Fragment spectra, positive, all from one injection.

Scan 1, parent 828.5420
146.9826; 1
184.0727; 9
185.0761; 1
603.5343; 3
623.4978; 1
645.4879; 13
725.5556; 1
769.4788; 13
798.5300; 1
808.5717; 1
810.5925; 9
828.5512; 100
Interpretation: A weak lead: PC 38:7, C46H78NO8P, [M+Na]+. What was isolated is the M+2 isotope of that ion. Confidence 0.59. tR 5.9 min.

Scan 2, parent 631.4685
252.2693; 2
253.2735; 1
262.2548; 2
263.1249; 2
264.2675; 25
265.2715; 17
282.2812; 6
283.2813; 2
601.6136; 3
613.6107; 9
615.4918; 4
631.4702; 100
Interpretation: Tentative composition C37H68KO5+. Another ion of the same compound would help confirm this. tR 7.7 min.

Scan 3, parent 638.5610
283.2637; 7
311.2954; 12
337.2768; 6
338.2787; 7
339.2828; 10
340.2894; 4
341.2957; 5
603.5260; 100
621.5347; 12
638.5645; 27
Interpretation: Mass differences fit NH3 to 621.5347, H2O + NH3 to 603.5260. tR 7.8 min.

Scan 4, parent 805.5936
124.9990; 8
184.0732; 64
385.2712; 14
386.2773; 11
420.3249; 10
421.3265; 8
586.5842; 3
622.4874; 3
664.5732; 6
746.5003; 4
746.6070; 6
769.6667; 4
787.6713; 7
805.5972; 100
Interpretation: Tentative composition C47H83NO7P+. What was isolated is the M+1 isotope of that ion. Confidence 0.66. tR 7.8 min.

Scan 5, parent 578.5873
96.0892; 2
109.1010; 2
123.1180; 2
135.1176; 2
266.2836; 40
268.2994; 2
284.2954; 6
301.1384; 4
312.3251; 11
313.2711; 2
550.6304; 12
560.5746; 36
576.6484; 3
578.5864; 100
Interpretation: C38H76NO2+; most likely C38H77NO3 as [M+H-H2O]+. No structure assigned. Confidence 0.76. tR 8.1 min.
Peak formulas, by exact mass: 109.1010 C8H13+; 123.1180 C9H15+; 135.1176 C10H15+; 266.2836 C18H36N+; 268.2994 C18H38N+; 284.2954 C18H38NO+; 312.3251 C20H42NO+; 560.5746 C38H74NO+; 578.5864 C38H76NO2+ (precursor)
Candidates for C38H75NO2 [M+H]+, with the chance of each: N-[(E,2S,3R)-3-hydroxyoctadec-4-en-2-yl]icosanamide, CCCCCCCCCCCCCC=CC(O)C(C)NC(=O)CCCCCCCCCCCCCCCCCCC, p=0.06; not listed, p=0.94

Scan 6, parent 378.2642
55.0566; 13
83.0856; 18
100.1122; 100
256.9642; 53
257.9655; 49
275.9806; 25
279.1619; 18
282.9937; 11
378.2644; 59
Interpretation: C22H36NO4+; most likely C22H35NO4 as [M+H]+. No structure assigned. tR 8.2 min.

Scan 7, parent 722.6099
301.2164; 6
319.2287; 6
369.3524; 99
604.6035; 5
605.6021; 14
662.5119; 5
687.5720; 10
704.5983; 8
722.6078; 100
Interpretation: Likely the lipid CE 20:4;O2 (C47H76O4, [M+NH4]+). Confidence 0.90. tR 8.5 min.
Peak formulas, by exact mass: 301.2164 C20H29O2+; 369.3524 C27H45+; 605.6021 C44H77+; 687.5720 C47H75O3+; 704.5983 C47H78NO3+; 722.6078 C47H80NO4+ (precursor)

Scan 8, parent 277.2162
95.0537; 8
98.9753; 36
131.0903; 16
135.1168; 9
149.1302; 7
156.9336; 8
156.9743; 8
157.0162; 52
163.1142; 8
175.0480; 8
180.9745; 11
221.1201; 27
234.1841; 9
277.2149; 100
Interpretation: Low-mass fragments fit 135.1168 C10H15+. tR 8.6 min.

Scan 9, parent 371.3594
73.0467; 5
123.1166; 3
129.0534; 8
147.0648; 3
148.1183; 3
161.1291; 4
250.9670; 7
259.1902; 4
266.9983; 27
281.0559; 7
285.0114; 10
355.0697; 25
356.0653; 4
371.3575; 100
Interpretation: Reads as siloxane background ion. Confidence 0.95. tR 8.6 min.

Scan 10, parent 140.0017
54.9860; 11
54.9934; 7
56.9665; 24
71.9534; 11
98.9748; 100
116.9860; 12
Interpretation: Reads as inorganic or metal-containing ion. Confidence 0.80. tR 8.7 min.

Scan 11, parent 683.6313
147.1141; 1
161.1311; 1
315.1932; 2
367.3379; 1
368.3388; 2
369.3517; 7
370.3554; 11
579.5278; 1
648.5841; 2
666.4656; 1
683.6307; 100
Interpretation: Tentative composition C44H84NaO3+. Another ion of the same compound would help confirm this. Confidence 0.61. tR 9.3 min.
Peak formulas, by exact mass: 367.3379 C27H43+; 683.6307 C44H84NaO3+ (precursor)

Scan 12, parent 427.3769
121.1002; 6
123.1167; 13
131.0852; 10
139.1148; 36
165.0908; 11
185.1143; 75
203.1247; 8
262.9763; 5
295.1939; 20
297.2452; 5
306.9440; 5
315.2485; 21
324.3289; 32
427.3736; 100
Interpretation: Low-mass fragments fit 131.0852 C10H11+, 123.1167 C9H15+. tR 9.6 min.

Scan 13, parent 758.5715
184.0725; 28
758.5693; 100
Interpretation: Likely the lipid PC 34:2 (C42H80NO8P, [M+H]+). This scan alone may not settle the call. Confidence 0.85. tR 9.6 min.
Peak formulas, by exact mass: 184.0725 C5H15NO4P+; 758.5693 C42H81NO8P+ (precursor)

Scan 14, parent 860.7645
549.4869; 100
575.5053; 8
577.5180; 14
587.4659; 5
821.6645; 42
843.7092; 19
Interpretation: C54H102NO6+; most likely C54H98O6 as [M+NH4]+. No structure assigned. This scan alone may not settle the call. Confidence 0.81. tR 9.7 min.
Peak formulas, by exact mass: 549.4869 C35H65O4+; 575.5053 C37H67O4+; 577.5180 C37H69O4+

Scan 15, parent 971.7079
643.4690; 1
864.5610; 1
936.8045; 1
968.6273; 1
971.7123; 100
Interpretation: Tentative composition C63H96NaO6+. Another ion of the same compound would help confirm this. tR 9.7 min.

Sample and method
Preparation in this study: Serum lipid extraction.
Method: LC-QTOF positive mode
Run type: pooled QC
Project: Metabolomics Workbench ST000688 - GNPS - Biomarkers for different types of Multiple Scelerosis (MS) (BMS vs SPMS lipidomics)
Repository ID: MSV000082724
